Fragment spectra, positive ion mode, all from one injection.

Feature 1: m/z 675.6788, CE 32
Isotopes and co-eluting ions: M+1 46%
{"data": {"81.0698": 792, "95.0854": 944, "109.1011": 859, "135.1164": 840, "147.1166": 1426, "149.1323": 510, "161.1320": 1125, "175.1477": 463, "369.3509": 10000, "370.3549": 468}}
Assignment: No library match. Candidate ion formulas, none certain: C49H87+ 0.63; C44H87N2O2+ 0.34. Top candidate: [M+H]+ of C49H86. By mass alone: 161.1320 C12H17+, 147.1166 C11H15+, 95.0854 C7H11+. Observed at 10.4 min.

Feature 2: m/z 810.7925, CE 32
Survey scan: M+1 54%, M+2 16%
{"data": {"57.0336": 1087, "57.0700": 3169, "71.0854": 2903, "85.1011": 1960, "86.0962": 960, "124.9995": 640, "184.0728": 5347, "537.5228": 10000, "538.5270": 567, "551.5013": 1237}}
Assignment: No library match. No confident formula. By mass alone: 85.1011 C6H13+, 71.0854 C5H11+, 57.0700 C4H9+. Observed at 10.4 min.

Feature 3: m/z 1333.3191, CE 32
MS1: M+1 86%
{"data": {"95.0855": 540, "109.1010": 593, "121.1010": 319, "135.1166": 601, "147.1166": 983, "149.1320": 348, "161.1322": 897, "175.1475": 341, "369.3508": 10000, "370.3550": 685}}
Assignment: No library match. No confident formula. By mass alone: 161.1322 C12H17+, 147.1166 C11H15+, 135.1166 C10H15+. Observed at 10.4 min.

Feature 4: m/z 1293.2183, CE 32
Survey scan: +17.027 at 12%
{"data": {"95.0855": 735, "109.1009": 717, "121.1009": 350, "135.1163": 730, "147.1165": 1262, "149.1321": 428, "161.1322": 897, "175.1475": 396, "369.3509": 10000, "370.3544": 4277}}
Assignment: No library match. No confident formula. By mass alone: 161.1322 C12H17+, 147.1165 C11H15+, 95.0855 C7H11+. Observed at 10.4 min.

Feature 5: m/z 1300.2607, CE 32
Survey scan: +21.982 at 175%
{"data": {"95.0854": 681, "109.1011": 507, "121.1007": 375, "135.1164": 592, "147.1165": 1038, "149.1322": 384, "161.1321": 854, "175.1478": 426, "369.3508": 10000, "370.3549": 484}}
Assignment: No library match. No confident formula. By mass alone: 161.1321 C12H17+, 147.1165 C11H15+, 95.0854 C7H11+. Observed at 10.4 min.

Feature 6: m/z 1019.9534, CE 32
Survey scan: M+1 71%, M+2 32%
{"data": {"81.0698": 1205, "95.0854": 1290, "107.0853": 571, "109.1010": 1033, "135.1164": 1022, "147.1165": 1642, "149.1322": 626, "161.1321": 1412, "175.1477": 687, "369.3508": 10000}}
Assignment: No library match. No confident formula. By mass alone: 161.1321 C12H17+, 147.1165 C11H15+, 95.0854 C7H11+. Observed at 10.4 min.

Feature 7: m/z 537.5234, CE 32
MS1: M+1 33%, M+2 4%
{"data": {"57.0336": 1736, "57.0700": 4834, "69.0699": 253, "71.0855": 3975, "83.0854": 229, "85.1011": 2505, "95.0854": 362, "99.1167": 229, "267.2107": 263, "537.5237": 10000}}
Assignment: Best ion formula, uncertain: C35H69O3+. Observed at 10.4 min.

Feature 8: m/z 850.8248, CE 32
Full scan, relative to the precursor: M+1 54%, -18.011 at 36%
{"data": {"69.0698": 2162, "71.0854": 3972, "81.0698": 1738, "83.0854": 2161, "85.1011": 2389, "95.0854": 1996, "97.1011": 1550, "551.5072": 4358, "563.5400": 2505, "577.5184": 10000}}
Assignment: Best ion formula, uncertain: C54H108NO5+. This scan alone may not settle the call. Observed at 10.4 min.

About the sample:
Sample origin: Mus musculus
Instrument: Thermo Q Exactive HF hybrid Orbitrap
Material: liver
Medium: standard chow diet
Study: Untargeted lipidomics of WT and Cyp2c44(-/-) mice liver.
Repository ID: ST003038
